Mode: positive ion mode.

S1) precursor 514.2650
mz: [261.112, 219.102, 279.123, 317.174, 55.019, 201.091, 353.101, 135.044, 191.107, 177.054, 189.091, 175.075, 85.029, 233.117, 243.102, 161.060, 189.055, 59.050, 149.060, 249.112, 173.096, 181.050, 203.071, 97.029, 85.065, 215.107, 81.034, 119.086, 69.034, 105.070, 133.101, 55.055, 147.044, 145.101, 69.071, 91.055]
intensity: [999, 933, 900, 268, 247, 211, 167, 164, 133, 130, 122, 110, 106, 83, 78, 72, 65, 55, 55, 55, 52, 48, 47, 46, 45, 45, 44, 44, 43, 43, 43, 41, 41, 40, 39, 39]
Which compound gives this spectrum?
Tentative composition C25H40NO10+. CE 27.5.
Assigned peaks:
55.019 C3H3O+
55.055 C4H7+
59.050 C3H7O+
69.034 C4H5O+
81.034 C5H5O+
85.029 C4H5O2+
85.065 C5H9O+
97.029 C5H5O2+
105.070 C8H9+
119.086 C9H11+
133.101 C10H13+
135.044 C8H7O2+
145.101 C11H13+
147.044 C9H7O2+
149.060 C9H9O2+
161.060 C10H9O2+
173.096 C12H13O+
175.075 C11H11O2+
177.054 C10H9O3+
181.050 C9H9O4+
189.055 C11H9O3+
189.091 C12H13O2+
191.107 C12H15O2+
201.091 C13H13O2+
203.071 C12H11O3+
215.107 C14H15O2+
219.102 C13H15O3+
233.117 C14H17O3+
243.102 C15H15O3+
249.112 C14H17O4+
261.112 C15H17O4+
279.123 C15H19O5+
317.174 C19H25O4+

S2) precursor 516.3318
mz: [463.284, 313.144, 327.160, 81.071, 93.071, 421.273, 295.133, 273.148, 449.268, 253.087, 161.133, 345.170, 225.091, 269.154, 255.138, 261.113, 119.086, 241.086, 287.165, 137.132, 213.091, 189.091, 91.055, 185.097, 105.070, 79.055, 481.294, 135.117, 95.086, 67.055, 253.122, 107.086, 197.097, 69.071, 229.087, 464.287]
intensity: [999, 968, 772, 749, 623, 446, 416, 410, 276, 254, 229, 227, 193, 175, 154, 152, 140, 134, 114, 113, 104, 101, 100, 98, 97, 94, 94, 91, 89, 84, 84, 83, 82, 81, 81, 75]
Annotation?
Tentative composition C30H46NO6+. CE 27.5.
Assigned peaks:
67.055 C5H7+
69.071 C5H9+
79.055 C6H7+
81.071 C6H9+
91.055 C7H7+
93.071 C7H9+
95.086 C7H11+
105.070 C8H9+
107.086 C8H11+
119.086 C9H11+
135.117 C10H15+
137.132 C10H17+
161.133 C12H17+
185.097 C13H13O+
189.091 C12H13O2+
197.097 C14H13O+
213.091 C14H13O2+
225.091 C15H13O2+
229.087 C14H13O3+
241.086 C15H13O3+
253.087 C16H13O3+
253.122 C17H17O2+
255.138 C17H19O2+
261.113 C15H17O4+
269.154 C18H21O2+
273.148 C17H21O3+
287.165 C18H23O3+
313.144 C19H21O4+
327.160 C20H23O4+
345.170 C20H25O5+
449.268 C29H37O4+ (CH9NO2 lost)
463.284 C30H39O4+ (2 H2O + NH3 lost)

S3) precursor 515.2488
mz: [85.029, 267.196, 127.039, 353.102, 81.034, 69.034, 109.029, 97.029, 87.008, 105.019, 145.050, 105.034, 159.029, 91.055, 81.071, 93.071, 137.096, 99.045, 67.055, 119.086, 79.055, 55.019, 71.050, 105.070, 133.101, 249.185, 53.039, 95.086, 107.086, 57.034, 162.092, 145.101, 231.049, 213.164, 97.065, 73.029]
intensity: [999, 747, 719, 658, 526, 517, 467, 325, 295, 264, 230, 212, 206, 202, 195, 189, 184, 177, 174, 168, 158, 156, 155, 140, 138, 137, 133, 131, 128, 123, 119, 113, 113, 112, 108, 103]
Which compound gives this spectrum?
C25H39O11+; most likely C25H38O11 as [M+H]+. No structure assigned. CE 27.5.
Assigned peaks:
53.039 C4H5+
55.019 C3H3O+
57.034 C3H5O+
67.055 C5H7+
69.034 C4H5O+
71.050 C4H7O+
73.029 C3H5O2+
79.055 C6H7+
81.034 C5H5O+
81.071 C6H9+
85.029 C4H5O2+
87.008 C3H3O3+
91.055 C7H7+
93.071 C7H9+
95.086 C7H11+
97.029 C5H5O2+
97.065 C6H9O+
99.045 C5H7O2+
105.019 C3H5O4+
105.034 C7H5O+
105.070 C8H9+
107.086 C8H11+
109.029 C6H5O2+
119.086 C9H11+
127.039 C6H7O3+
133.101 C10H13+
137.096 C9H13O+
145.050 C6H9O4+
145.101 C11H13+
159.029 C6H7O5+
213.164 C16H21+
249.185 C16H25O2+
267.196 C16H27O3+

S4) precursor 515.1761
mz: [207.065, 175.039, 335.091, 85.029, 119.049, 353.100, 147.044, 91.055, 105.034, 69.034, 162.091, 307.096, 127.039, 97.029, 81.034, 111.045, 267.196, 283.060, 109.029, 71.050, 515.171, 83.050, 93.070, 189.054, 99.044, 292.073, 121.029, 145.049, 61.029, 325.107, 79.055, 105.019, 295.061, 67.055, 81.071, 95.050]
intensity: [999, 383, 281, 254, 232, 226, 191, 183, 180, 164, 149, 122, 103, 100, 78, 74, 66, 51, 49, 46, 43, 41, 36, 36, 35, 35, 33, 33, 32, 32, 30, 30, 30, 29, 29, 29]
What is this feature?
Fragments with one fitting formula: 127.039 C6H7O3+, 111.045 C6H7O2+, 97.029 C5H5O2+, 91.055 C7H7+. Often a marker: 91.055 (benzyl or tropylium); isomers are possible. CE 27.5.

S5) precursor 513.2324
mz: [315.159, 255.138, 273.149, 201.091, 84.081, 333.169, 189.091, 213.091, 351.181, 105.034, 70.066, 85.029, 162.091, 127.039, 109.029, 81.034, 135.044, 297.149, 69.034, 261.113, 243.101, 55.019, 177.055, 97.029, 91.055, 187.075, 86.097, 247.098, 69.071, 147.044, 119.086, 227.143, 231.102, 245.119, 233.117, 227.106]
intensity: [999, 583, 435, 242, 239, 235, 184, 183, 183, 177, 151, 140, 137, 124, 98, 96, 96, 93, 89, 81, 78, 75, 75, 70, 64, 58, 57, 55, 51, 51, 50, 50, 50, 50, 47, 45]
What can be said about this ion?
Neutral losses: C6H10O5 to 351.181, C6H12O6 to 333.169. Fragments with one fitting formula: 162.091 C10H12NO+, 127.039 C6H7O3+, 109.029 C6H5O2+, 97.029 C5H5O2+, 91.055 C7H7+. CE 27.5.

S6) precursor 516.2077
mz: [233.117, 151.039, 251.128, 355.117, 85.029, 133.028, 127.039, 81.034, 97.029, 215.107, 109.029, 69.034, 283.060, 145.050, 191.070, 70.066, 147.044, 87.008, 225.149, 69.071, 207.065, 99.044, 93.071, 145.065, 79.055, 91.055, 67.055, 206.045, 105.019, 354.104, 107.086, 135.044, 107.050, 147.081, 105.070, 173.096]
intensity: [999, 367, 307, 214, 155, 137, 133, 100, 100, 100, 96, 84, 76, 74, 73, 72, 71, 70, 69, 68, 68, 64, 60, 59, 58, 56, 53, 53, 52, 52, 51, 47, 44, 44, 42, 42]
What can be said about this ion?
C23H34NO12+; most likely C23H30O12 as [M+NH4]+. No structure assigned. CE 27.5.
Assigned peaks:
67.055 C5H7+
69.034 C4H5O+
69.071 C5H9+
79.055 C6H7+
81.034 C5H5O+
85.029 C4H5O2+
87.008 C3H3O3+
91.055 C7H7+
93.071 C7H9+
97.029 C5H5O2+
99.044 C5H7O2+
105.019 C3H5O4+
105.070 C8H9+
107.050 C7H7O+
107.086 C8H11+
109.029 C6H5O2+
127.039 C6H7O3+
133.028 C8H5O2+
135.044 C8H7O2+
145.050 C6H9O4+
145.065 C10H9O+
147.044 C9H7O2+
147.081 C10H11O+
151.039 C8H7O3+
173.096 C12H13O+
191.070 C11H11O3+
206.045 C10H8NO4+
207.065 C11H11O4+
215.107 C14H15O2+
225.149 C13H21O3+
233.117 C14H17O3+
251.128 C14H19O4+
283.060 C16H11O5+
354.104 C12H20NO11+
355.117 C20H19O6+

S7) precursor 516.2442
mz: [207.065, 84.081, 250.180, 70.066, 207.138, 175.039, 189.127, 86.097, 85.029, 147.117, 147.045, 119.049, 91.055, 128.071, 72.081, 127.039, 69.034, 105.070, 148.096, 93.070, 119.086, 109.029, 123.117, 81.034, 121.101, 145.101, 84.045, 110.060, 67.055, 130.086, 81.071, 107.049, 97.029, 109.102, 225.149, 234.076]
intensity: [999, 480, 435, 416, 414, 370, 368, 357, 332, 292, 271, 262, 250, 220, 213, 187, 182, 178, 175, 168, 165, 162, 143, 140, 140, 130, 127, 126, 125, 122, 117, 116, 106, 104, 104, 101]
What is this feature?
Tentative composition C24H38NO11+. CE 27.5.
Assigned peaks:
67.055 C5H7+
69.034 C4H5O+
70.066 C4H8N+
72.081 C4H10N+
81.034 C5H5O+
81.071 C6H9+
84.045 C4H6NO+
84.081 C5H10N+
85.029 C4H5O2+
86.097 C5H12N+
91.055 C7H7+
93.070 C7H9+
97.029 C5H5O2+
105.070 C8H9+
107.049 C7H7O+
109.029 C6H5O2+
109.102 C8H13+
110.060 C6H8NO+
119.049 C8H7O+
119.086 C9H11+
121.101 C9H13+
123.117 C9H15+
127.039 C6H7O3+
128.071 C6H10NO2+
130.086 C6H12NO2+
145.101 C11H13+
147.045 C9H7O2+
147.117 C11H15+
148.096 C6H14NO3+
175.039 C10H7O3+
189.127 C13H17O+
207.065 C11H11O4+
207.138 C13H19O2+
225.149 C13H21O3+
234.076 C12H12NO4+
250.180 C15H24NO2+

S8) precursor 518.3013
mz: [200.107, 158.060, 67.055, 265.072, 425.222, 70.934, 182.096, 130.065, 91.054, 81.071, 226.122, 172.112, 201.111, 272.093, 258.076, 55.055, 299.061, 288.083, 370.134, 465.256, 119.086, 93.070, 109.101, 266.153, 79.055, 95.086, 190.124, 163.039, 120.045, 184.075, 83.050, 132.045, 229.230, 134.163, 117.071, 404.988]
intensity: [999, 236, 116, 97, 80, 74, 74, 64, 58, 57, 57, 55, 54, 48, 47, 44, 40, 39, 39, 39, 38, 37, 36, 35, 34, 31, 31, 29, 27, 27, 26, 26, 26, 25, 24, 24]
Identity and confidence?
Tentative composition C31H40N3O4+. CE 27.5.
Assigned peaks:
55.055 C4H7+
67.055 C5H7+
81.071 C6H9+
91.054 C7H7+
130.065 C9H8N+
158.060 C10H8NO+
172.112 C12H14N+
182.096 C13H12N+
200.107 C13H14NO+
226.122 C15H16NO+
258.076 C14H12NO4+
272.093 C15H14NO4+
425.222 C28H29N2O2+ (C3H11NO2 lost)

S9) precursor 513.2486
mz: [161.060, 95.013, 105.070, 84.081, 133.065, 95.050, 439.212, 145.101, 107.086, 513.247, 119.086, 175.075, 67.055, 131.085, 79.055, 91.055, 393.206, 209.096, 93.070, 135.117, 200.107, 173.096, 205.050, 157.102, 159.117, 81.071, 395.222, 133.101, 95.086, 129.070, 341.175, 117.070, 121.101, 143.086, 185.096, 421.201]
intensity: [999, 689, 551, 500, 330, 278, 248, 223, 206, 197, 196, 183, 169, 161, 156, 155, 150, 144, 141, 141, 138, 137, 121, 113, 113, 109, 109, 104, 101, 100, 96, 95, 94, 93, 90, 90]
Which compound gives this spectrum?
Fragments with one fitting formula: 159.117 C12H15+, 157.102 C12H13+, 145.101 C11H13+, 143.086 C11H11+, 135.117 C10H15+, 133.101 C10H13+, 131.085 C10H11+, 129.070 C10H9+, 121.101 C9H13+, 119.086 C9H11+, 117.070 C9H9+, 107.086 C8H11+, 105.070 C8H9+, 95.050 C6H7O+, 95.013 C5H3O2+, 93.070 C7H9+. CE 27.5.

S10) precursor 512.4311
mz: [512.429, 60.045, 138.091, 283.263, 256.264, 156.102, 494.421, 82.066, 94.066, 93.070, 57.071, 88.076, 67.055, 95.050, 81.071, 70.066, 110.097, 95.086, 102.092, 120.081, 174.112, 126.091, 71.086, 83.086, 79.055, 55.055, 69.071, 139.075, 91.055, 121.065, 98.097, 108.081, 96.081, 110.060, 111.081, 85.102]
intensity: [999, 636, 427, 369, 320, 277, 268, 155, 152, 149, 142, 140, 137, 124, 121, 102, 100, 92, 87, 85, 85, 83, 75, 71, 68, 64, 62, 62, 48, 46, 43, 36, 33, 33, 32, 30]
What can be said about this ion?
Neutral losses: H2O to 494.421. Fragments with one fitting formula: 174.112 C8H16NO3+, 156.102 C8H14NO2+, 138.091 C8H12NO+, 126.091 C7H12NO+, 121.065 C8H9O+, 120.081 C8H10N+, 111.081 C7H11O+, 110.097 C7H12N+, 110.060 C6H8NO+, 108.081 C7H10N+, 102.092 C5H12NO+, 96.081 C6H10N+, 95.086 C7H11+, 95.050 C6H7O+, 94.066 C6H8N+, 93.070 C7H9+. CE 27.5.

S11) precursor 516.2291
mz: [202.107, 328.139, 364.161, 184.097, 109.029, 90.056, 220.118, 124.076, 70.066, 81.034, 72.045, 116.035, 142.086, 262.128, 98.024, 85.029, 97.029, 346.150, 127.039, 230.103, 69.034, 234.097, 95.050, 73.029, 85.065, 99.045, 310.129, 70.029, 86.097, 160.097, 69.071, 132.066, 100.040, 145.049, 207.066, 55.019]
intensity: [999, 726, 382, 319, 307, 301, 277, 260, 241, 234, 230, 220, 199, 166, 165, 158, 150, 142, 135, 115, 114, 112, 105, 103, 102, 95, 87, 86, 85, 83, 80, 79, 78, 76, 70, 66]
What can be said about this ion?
C20H38NO14+; most likely C20H37NO14 as [M+H]+. No structure assigned. CE 27.5.
Assigned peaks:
55.019 C3H3O+
69.034 C4H5O+
69.071 C5H9+
70.029 C3H4NO+
70.066 C4H8N+
72.045 C3H6NO+
73.029 C3H5O2+
81.034 C5H5O+
85.029 C4H5O2+
85.065 C5H9O+
86.097 C5H12N+
90.056 C3H8NO2+
95.050 C6H7O+
97.029 C5H5O2+
98.024 C4H4NO2+
99.045 C5H7O2+
100.040 C4H6NO2+
109.029 C6H5O2+
116.035 C4H6NO3+
124.076 C7H10NO+
127.039 C6H7O3+
132.066 C5H10NO3+
142.086 C7H12NO2+
145.049 C6H9O4+
160.097 C7H14NO3+
184.097 C9H14NO3+
202.107 C9H16NO4+
207.066 C11H11O4+
220.118 C9H18NO5+
230.103 C10H16NO5+
234.097 C9H16NO6+
262.128 C11H20NO6+
364.161 C15H26NO9+

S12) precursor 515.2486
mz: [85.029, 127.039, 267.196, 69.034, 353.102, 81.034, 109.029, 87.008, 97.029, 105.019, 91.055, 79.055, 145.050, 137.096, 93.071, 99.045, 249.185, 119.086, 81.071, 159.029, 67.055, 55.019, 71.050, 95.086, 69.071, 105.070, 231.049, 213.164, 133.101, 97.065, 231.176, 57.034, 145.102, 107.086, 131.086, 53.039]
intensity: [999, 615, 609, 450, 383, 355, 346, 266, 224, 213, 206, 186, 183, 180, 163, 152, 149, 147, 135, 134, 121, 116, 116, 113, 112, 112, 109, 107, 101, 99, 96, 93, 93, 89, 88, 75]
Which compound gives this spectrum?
C25H39O11+; most likely C25H38O11 as [M+H]+. No structure assigned. CE 27.5.
Assigned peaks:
53.039 C4H5+
55.019 C3H3O+
57.034 C3H5O+
67.055 C5H7+
69.034 C4H5O+
69.071 C5H9+
71.050 C4H7O+
79.055 C6H7+
81.034 C5H5O+
81.071 C6H9+
85.029 C4H5O2+
87.008 C3H3O3+
91.055 C7H7+
93.071 C7H9+
95.086 C7H11+
97.029 C5H5O2+
97.065 C6H9O+
99.045 C5H7O2+
105.019 C3H5O4+
105.070 C8H9+
107.086 C8H11+
109.029 C6H5O2+
119.086 C9H11+
127.039 C6H7O3+
131.086 C10H11+
133.101 C10H13+
137.096 C9H13O+
145.050 C6H9O4+
145.102 C11H13+
159.029 C6H7O5+
213.164 C16H21+
231.049 C9H11O7+
231.176 C16H23O+
249.185 C16H25O2+
267.196 C16H27O3+

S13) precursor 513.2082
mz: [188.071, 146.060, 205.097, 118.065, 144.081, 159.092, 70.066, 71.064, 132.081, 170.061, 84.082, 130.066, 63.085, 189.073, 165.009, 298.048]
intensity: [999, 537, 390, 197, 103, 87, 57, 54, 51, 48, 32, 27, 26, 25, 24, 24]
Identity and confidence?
Fragments with one fitting formula: 159.092 C10H11N2+, 144.081 C10H10N+, 132.081 C9H10N+, 118.065 C8H8N+. Candidate ion formulas, none certain: C23H33N2O11+, score 0.45. CE 27.5.

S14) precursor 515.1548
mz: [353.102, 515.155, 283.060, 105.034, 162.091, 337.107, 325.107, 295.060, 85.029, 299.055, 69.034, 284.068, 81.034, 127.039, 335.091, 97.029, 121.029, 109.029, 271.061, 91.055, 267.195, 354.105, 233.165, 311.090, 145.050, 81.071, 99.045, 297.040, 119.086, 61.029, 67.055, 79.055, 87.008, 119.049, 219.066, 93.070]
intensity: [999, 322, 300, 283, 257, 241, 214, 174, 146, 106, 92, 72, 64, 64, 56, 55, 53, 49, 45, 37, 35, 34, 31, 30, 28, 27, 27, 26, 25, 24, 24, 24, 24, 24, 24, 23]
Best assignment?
Neutral losses: C6H10O5 to 353.102. Fragments with one fitting formula: 127.039 C6H7O3+. CE 27.5.

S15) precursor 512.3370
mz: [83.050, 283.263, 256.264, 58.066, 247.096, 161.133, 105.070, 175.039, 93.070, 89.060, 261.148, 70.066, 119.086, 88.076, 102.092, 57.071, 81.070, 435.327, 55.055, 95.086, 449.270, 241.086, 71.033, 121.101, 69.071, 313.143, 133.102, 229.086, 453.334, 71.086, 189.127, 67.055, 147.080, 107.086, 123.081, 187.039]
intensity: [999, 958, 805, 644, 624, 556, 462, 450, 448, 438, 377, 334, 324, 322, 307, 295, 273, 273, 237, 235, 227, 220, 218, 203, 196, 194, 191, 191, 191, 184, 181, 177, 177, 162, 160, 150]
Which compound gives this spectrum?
Tentative composition C31H46NO5+. CE 27.5.
Assigned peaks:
55.055 C4H7+
57.071 C4H9+
58.066 C3H8N+
67.055 C5H7+
69.071 C5H9+
70.066 C4H8N+
71.086 C5H11+
81.070 C6H9+
83.050 C5H7O+
88.076 C4H10NO+
93.070 C7H9+
95.086 C7H11+
102.092 C5H12NO+
105.070 C8H9+
107.086 C8H11+
119.086 C9H11+
121.101 C9H13+
123.081 C8H11O+
133.102 C10H13+
147.080 C10H11O+
161.133 C12H17+
175.039 C10H7O3+
187.039 C11H7O3+
189.127 C13H17O+
229.086 C14H13O3+
241.086 C15H13O3+
247.096 C14H15O4+
256.264 C16H34NO+
283.263 C18H35O2+
435.327 C30H43O2+ (CH3NO3 lost)
449.270 C29H37O4+ (C2H9NO lost)

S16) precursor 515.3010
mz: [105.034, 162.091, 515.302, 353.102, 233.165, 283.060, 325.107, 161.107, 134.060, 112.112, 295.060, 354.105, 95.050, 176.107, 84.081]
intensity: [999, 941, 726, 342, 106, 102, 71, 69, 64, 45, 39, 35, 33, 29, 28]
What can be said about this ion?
[M+H]+ of C31H38N4O3; best candidate, uncertain: CCNCCN(CCN(CCN(CC)C(=O)c1ccccc1)C(=O)c1ccccc1)C(=O)c1ccccc1. Likely class: Benzene and substituted derivatives. CE 27.5.
Assigned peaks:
105.034 C7H5O+
112.112 C7H14N+
134.060 C8H8NO+
161.107 C10H13N2+
162.091 C10H12NO+
233.165 C14H21N2O+
515.302 C31H39N4O3+ precursor
Ranked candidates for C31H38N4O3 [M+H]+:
CCNCCN(CCN(CCN(CC)C(=O)c1ccccc1)C(=O)c1ccccc1)C(=O)c1ccccc1 (0.60)
not listed (0.40)

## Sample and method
Study organism: Citrus trifoliata
Acquired on: Q Exactive
Study: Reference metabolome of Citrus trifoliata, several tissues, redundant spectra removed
